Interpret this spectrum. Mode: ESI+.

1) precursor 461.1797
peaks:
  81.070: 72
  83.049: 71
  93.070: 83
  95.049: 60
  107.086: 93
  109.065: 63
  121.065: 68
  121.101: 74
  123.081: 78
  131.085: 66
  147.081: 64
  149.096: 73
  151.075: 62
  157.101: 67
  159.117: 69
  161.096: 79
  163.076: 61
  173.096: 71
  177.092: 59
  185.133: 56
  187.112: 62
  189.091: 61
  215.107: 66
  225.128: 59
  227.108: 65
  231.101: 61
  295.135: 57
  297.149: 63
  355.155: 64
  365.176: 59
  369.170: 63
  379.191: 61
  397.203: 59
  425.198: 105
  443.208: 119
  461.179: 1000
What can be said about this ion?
Ion formula probably C22H30NaO9+. Another ion of the same compound would help confirm this. Retention 6.5 min.
Peak formulas, by exact mass: 81.070: C6H9+ | 83.049: C5H7O+ | 93.070: C7H9+ | 95.049: C6H7O+ | 107.086: C8H11+ | 109.065: C7H9O+ | 121.065: C8H9O+ | 121.101: C9H13+ | 123.081: C8H11O+ | 131.085: C10H11+ | 147.081: C10H11O+ | 149.096: C10H13O+ | 151.075: C9H11O2+ | 157.101: C12H13+ | 159.117: C12H15+ | 161.096: C11H13O+ | 163.076: C10H11O2+ | 173.096: C12H13O+ | 177.092: C11H13O2+ | 185.133: C14H17+ | 187.112: C13H15O+ | 189.091: C12H13O2+ | 215.107: C14H15O2+ | 225.128: C16H17O+ | 227.108: C15H15O2+ | 231.101: C14H15O3+ | 297.149: C19H21O3+ | 369.170: C22H25O5+ | 461.179: precursor

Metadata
Source given for the study: environmental samples
MS platform: Q Exactive
Material: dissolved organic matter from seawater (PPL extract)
Extract: solid phase extraction (PPL), methanol
Method: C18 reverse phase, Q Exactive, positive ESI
Dataset: Lab ETNP 2017 and 2018
Keywords: DOM, marine metabolomes
Accession: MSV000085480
